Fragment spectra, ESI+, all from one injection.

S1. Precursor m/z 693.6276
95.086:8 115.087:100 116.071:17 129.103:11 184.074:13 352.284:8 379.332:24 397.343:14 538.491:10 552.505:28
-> By mass alone: 116.071 C5H10NO2+, 115.087 C5H11N2O+, 95.086 C7H11+. It comes off at 7.8 min.

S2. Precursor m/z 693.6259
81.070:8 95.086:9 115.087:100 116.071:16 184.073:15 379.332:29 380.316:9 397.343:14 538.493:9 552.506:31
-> By mass alone: 116.071 C5H10NO2+, 115.087 C5H11N2O+, 95.086 C7H11+, 81.070 C6H9+. It comes off at 8.0 min.

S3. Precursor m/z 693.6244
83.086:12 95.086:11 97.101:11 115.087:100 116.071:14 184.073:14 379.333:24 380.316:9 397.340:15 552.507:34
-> By mass alone: 116.071 C5H10NO2+, 115.087 C5H11N2O+, 97.101 C7H13+, 95.086 C7H11+, 83.086 C6H11+. It comes off at 7.7 min.

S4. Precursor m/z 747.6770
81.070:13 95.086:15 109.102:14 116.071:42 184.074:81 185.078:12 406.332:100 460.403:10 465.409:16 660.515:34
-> By mass alone: 116.071 C5H10NO2+, 109.102 C8H13+, 95.086 C7H11+, 81.070 C6H9+. It comes off at 7.7 min.

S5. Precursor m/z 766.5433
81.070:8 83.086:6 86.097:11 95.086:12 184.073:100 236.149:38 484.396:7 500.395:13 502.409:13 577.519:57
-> Best ion formula, uncertain: C43H77NO8P+. It comes off at 7.9 min.
Fragment ions: 81.070 C6H9+ | 83.086 C6H11+ | 86.097 C5H12N+ | 95.086 C7H11+ | 184.073 C5H15NO4P+ | 236.149 C10H22NO5+ | 577.519 C37H69O4+ (loss of C6H8NO4P)

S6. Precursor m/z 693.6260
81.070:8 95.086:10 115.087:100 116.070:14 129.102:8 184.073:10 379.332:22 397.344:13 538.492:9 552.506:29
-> By mass alone: 116.070 C5H10NO2+, 115.087 C5H11N2O+, 95.086 C7H11+, 81.070 C6H9+. It comes off at 8.1 min.

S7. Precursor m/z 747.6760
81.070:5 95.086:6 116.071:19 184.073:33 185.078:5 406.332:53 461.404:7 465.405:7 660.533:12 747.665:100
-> By mass alone: 116.071 C5H10NO2+, 95.086 C7H11+, 81.070 C6H9+. It comes off at 8.0 min.

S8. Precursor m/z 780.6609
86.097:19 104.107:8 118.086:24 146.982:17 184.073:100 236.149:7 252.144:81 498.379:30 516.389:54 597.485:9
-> By mass alone: 118.086 C5H12NO2+, 104.107 C5H14NO+, 86.097 C5H12N+. It comes off at 7.9 min.

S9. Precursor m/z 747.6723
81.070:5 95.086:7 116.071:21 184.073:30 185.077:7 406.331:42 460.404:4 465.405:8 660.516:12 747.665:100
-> By mass alone: 116.071 C5H10NO2+, 95.086 C7H11+, 81.070 C6H9+. It comes off at 7.8 min.

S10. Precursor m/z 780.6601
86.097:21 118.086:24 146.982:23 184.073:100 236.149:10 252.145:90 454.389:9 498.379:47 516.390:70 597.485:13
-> By mass alone: 118.086 C5H12NO2+, 86.097 C5H12N+. It comes off at 7.8 min.

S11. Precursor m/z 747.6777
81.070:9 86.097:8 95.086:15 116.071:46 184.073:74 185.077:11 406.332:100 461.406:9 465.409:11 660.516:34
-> By mass alone: 116.071 C5H10NO2+, 95.086 C7H11+, 86.097 C5H12N+, 81.070 C6H9+. It comes off at 7.9 min.

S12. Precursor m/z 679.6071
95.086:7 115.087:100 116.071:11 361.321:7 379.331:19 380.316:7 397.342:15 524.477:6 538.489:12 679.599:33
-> By mass alone: 116.071 C5H10NO2+, 115.087 C5H11N2O+, 95.086 C7H11+. It comes off at 7.8 min.

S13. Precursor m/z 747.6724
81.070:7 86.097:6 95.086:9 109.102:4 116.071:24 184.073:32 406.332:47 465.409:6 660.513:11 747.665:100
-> By mass alone: 116.071 C5H10NO2+, 109.102 C8H13+, 95.086 C7H11+, 86.097 C5H12N+, 81.070 C6H9+. It comes off at 7.7 min.

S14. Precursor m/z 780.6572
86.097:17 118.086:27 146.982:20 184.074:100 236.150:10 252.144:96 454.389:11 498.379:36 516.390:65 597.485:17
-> By mass alone: 118.086 C5H12NO2+, 86.097 C5H12N+. It comes off at 7.9 min.

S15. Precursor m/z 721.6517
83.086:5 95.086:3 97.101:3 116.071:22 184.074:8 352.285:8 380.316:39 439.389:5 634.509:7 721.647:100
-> By mass alone: 116.071 C5H10NO2+, 97.101 C7H13+, 95.086 C7H11+, 83.086 C6H11+. It comes off at 7.9 min.

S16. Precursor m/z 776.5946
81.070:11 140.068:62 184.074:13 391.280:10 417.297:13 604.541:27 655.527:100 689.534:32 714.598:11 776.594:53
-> By mass alone: 81.070 C6H9+. It comes off at 7.8 min.

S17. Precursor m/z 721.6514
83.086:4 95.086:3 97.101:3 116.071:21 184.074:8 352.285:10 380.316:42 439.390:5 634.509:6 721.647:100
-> By mass alone: 116.071 C5H10NO2+, 97.101 C7H13+, 95.086 C7H11+, 83.086 C6H11+. It comes off at 7.8 min.

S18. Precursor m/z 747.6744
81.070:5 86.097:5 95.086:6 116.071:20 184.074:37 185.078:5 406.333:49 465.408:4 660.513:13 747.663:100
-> By mass alone: 116.071 C5H10NO2+, 95.086 C7H11+, 86.097 C5H12N+, 81.070 C6H9+. It comes off at 7.9 min.

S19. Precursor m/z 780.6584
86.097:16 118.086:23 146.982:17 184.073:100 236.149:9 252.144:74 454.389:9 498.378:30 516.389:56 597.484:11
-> By mass alone: 118.086 C5H12NO2+, 86.097 C5H12N+. It comes off at 8.0 min.

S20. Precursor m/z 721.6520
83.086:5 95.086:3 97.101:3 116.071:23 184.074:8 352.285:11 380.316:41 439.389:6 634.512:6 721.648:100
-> By mass alone: 116.071 C5H10NO2+, 97.101 C7H13+, 95.086 C7H11+, 83.086 C6H11+. It comes off at 7.6 min.

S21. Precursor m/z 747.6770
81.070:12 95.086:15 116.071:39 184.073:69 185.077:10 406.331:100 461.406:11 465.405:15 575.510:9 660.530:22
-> By mass alone: 116.071 C5H10NO2+, 95.086 C7H11+, 81.070 C6H9+. It comes off at 7.8 min.

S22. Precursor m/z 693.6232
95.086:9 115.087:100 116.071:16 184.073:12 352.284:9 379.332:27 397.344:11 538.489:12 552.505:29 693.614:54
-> By mass alone: 116.071 C5H10NO2+, 115.087 C5H11N2O+, 95.086 C7H11+. It comes off at 7.9 min.

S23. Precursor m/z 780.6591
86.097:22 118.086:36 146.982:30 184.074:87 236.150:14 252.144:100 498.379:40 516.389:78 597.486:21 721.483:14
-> By mass alone: 118.086 C5H12NO2+, 86.097 C5H12N+. It comes off at 7.7 min.

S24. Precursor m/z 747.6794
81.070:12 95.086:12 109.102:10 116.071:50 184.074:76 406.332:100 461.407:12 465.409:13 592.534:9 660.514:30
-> By mass alone: 116.071 C5H10NO2+, 109.102 C8H13+, 95.086 C7H11+, 81.070 C6H9+. It comes off at 8.1 min.

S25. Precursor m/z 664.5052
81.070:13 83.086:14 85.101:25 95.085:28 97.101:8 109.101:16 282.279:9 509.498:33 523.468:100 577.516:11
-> Tentative formulas, best first: C39H71NO5P+ (94% of fragment height). By mass alone: 109.101 C8H13+, 97.101 C7H13+, 95.085 C7H11+, 85.101 C6H13+, 83.086 C6H11+, 81.070 C6H9+. It comes off at 7.5 min.

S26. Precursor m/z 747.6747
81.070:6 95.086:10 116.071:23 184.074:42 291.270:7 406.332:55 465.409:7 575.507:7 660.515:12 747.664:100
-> By mass alone: 116.071 C5H10NO2+, 95.086 C7H11+, 81.070 C6H9+. It comes off at 7.7 min.

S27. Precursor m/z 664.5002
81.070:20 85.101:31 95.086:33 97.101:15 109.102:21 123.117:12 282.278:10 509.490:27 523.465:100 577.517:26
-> By mass alone: 123.117 C9H15+, 109.102 C8H13+, 97.101 C7H13+, 95.086 C7H11+, 85.101 C6H13+, 81.070 C6H9+. It comes off at 7.9 min.

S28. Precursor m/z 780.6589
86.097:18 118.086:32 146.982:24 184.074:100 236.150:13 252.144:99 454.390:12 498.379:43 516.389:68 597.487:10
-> By mass alone: 118.086 C5H12NO2+, 86.097 C5H12N+. It comes off at 8.1 min.

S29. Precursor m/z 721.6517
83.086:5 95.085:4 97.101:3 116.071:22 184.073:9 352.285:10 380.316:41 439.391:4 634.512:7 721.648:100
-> By mass alone: 116.071 C5H10NO2+, 97.101 C7H13+, 95.085 C7H11+, 83.086 C6H11+. It comes off at 7.7 min.

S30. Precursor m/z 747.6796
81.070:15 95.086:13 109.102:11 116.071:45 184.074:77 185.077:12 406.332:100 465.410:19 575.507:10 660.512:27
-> By mass alone: 116.071 C5H10NO2+, 109.102 C8H13+, 95.086 C7H11+, 81.070 C6H9+. It comes off at 7.8 min.

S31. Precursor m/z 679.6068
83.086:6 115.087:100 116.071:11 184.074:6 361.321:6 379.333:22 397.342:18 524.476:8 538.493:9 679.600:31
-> By mass alone: 116.071 C5H10NO2+, 115.087 C5H11N2O+, 83.086 C6H11+. It comes off at 7.7 min.

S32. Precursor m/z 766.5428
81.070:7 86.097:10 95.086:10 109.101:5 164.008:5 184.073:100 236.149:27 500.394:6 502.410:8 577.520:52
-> Best ion formula, uncertain: C43H77NO8P+. It comes off at 7.6 min.
Fragment ions: 81.070 C6H9+ | 86.097 C5H12N+ | 95.086 C7H11+ | 109.101 C8H13+ | 184.073 C5H15NO4P+ | 236.149 C10H22NO5+ | 577.520 C37H69O4+ (loss of C6H8NO4P)

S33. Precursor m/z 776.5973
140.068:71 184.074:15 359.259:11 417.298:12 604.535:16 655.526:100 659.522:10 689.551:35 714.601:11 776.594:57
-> Unknown. It comes off at 8.0 min.

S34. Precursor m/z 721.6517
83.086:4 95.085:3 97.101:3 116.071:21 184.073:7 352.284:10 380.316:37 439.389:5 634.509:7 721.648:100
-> By mass alone: 116.071 C5H10NO2+, 97.101 C7H13+, 95.085 C7H11+, 83.086 C6H11+. It comes off at 8.0 min.

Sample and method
Mass spectrometer: Q Exactive
Study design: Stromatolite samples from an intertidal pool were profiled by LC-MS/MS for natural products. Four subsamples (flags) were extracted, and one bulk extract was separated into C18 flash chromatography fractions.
This injection: run type: blank
Study: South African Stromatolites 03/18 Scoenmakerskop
